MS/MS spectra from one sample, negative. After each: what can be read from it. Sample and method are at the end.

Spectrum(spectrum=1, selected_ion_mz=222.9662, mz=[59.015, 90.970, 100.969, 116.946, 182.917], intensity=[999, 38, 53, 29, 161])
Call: Fragments with one fitting formula: 59.015 C2H3O2-. Tentative formulas, best first: C6H5Cl2N2O3-, score 0.09. The spectrum may be mixed. tR 6.2 min. Energy setting: 30.

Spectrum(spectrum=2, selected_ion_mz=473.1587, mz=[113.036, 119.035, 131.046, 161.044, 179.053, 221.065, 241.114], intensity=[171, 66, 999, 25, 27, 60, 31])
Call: Tentative formulas, best first: C20H29N2O9S-, score 0.09. tR 6.3 min. Energy setting: 30.

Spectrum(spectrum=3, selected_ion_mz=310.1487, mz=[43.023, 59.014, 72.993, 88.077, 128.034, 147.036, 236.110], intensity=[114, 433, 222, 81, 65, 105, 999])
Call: Fragments with one fitting formula: 88.077 C4H10NO-, 72.993 C2HO3-, 59.014 C2H3O2-. Tentative formulas, best first: C16H24NO3S-, score 0.30. tR 6.3 min. Energy setting: 30.

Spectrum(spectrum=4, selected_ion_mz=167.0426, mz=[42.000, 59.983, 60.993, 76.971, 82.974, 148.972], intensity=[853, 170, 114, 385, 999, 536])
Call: The ion is C5H8N2NaO3-. Another ion of the same compound would help confirm this. Some main peaks are unassigned, so the spectrum may be mixed. tR 6.2 min. Energy setting: 30.

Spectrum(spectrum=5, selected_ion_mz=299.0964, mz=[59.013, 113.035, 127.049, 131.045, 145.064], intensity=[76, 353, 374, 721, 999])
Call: Ion formula probably C10H19O10-. Another ion of the same compound would help confirm this. Some main peaks are unassigned, so the spectrum may be mixed. tR 6.3 min. Energy setting: 30.

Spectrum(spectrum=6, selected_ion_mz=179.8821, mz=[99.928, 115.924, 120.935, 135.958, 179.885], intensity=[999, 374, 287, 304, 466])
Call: Likely inorganic or metal-containing ion. tR 6.8 min. Energy setting: 30.

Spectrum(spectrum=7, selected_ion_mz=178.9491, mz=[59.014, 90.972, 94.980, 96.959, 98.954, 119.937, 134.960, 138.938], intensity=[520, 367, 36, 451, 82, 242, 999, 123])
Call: Likely inorganic or metal-containing ion. tR 6.8 min. Energy setting: 30.

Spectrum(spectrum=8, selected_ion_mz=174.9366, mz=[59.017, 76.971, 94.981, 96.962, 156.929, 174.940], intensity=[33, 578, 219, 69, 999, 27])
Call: Likely inorganic or metal-containing ion. tR 6.8 min. Energy setting: 30.

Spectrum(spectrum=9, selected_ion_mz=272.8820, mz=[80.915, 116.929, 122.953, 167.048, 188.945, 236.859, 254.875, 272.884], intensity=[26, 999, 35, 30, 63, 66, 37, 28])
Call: Likely inorganic or metal-containing ion. This scan alone may not settle the call. tR 6.6 min. Energy setting: 30.

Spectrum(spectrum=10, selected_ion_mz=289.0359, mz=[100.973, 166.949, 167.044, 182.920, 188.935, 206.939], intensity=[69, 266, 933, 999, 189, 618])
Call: Likely inorganic or metal-containing ion. tR 6.2 min. Energy setting: 30.

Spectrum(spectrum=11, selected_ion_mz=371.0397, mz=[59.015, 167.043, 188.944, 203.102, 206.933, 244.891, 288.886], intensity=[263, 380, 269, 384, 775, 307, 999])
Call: Likely inorganic or metal-containing ion. The spectrum may be mixed. tR 6.2 min. Energy setting: 30.

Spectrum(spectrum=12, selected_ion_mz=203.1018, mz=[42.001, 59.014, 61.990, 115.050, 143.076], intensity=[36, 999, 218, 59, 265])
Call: Ion formula probably C8H15N2O4-. The spectrum may be mixed. tR 6.1 min. Energy setting: 30.
Peak assignments: 59.014: C2H3O2-; 115.050: C4H7N2O2-

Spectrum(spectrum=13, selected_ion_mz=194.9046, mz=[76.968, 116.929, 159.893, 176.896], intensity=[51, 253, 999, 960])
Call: Likely inorganic or metal-containing ion. tR 6.2 min. Energy setting: 30.

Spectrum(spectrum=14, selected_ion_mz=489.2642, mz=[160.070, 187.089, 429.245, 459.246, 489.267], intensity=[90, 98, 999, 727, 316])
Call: Ion formula probably C20H37N6O8-. This scan alone may not settle the call. tR 6.7 min. Energy setting: 30.
Peak assignments: 187.089: C11H11N2O-; 429.245: C18H33N6O6-; 489.267: C20H37N6O8- precursor

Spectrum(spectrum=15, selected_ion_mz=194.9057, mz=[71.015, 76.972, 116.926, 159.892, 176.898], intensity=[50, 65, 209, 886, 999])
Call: Likely inorganic or metal-containing ion. tR 6.3 min. Energy setting: 30.

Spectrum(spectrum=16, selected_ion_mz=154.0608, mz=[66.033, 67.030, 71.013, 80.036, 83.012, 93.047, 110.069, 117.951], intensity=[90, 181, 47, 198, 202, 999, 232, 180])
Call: Ion C6H8N3O2-, likely [M-H]- of C6H9N3O2; structure open. tR 6.5 min. Energy setting: 30.
Peak assignments: 66.033: C4H4N-; 67.030: C3H3N2-; 71.013: C3H3O2-; 93.047: C5H5N2-
Candidates for C6H9N3O2 [M-H]-, with the chance of each: histidine, NC(Cc1c[nH]cn1)C(=O)O: 33%; NC(Cc1cn2n1C2)C(=O)O: 3%; other: 64%

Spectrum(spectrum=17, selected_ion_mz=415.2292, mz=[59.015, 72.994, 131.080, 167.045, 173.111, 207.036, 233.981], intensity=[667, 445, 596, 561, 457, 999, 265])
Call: Ion C17H31N6O6-, likely [M-H]- of C17H32N6O6; structure open. This scan alone may not settle the call. The spectrum may be mixed. tR 6.3 min. Energy setting: 30.
Peak assignments: 59.015: C2H3O2-; 72.994: C2HO3-; 167.045: C7H7N2O3-; 207.036: C4H7N4O6-

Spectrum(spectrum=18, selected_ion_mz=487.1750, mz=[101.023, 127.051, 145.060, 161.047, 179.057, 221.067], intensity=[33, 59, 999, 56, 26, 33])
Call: Fragments with one fitting formula: 145.060 C5H9N2O3-. Tentative formulas, best first: C17H31N2O14-, score 0.10. tR 6.3 min. Energy setting: 30.

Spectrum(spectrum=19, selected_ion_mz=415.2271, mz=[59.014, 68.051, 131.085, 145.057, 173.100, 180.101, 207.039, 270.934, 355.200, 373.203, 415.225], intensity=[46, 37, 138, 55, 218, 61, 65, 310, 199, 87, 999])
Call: Fragments with one fitting formula: 68.051 C4H6N-, 59.014 C2H3O2-. tR 6.4 min. Energy setting: 30.

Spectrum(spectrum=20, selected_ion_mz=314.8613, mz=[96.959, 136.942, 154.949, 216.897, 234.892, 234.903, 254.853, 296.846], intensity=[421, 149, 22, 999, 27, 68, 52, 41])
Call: Likely inorganic or metal-containing ion. tR 6.8 min. Energy setting: 30.

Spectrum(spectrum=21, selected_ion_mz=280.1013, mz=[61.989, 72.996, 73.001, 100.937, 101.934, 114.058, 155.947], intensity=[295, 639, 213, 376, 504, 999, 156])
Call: The ion is C10H18NO8-. This scan alone may not settle the call. Some main peaks are unassigned, so the spectrum may be mixed. tR 6.4 min. Energy setting: 30.

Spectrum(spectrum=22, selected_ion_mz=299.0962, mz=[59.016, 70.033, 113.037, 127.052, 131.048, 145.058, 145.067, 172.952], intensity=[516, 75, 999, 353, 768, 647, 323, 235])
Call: Ion formula probably C10H19O10-. Another ion of the same compound would help confirm this. Some main peaks are unassigned, so the spectrum may be mixed. tR 6.2 min. Energy setting: 30.

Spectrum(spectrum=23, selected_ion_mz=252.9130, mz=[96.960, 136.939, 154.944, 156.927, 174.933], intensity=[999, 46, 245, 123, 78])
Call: Likely inorganic or metal-containing ion. tR 6.8 min. Energy setting: 30.

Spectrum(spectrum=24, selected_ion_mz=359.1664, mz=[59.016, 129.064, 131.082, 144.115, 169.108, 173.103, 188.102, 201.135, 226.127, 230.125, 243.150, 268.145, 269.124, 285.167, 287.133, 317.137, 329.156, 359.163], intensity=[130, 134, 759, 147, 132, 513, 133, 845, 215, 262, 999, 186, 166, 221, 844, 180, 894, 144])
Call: Ion C13H23N6O6-, likely [M-H]- of C13H24N6O6; structure open. Likely class: Polypeptides. tR 6.6 min. Energy setting: 30.
Peak assignments: 131.082: C5H11N2O2-; 144.115: C6H14N3O-; 169.108: C7H13N4O-; 173.103: C6H13N4O2-; 201.135: C8H17N4O2-; 230.125: C8H16N5O3-; 269.124: C11H17N4O4-; 285.167: C11H21N6O3-; 287.133: C11H19N4O5-; 329.156: C12H21N6O5-

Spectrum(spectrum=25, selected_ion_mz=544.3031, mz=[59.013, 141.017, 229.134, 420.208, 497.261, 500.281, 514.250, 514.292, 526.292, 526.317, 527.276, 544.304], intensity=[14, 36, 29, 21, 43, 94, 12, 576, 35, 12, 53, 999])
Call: Precursor loses CH2O to 514.292. Tentative formulas, best first: C26H46N3O7S-, score 0.48; C29H42N3O7-, score 0.13. tR 6.5 min. Energy setting: 30.

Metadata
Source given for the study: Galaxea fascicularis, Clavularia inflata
MS platform: ABI Sciex 6600 TripleTOF
Preparation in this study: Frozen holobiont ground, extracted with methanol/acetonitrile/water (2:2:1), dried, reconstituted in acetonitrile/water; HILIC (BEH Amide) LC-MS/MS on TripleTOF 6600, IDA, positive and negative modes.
Method: HILIC, negative mode
Time: 72 h
Treatment: heat stress (33 °C)
Material: whole coral holobiont
Run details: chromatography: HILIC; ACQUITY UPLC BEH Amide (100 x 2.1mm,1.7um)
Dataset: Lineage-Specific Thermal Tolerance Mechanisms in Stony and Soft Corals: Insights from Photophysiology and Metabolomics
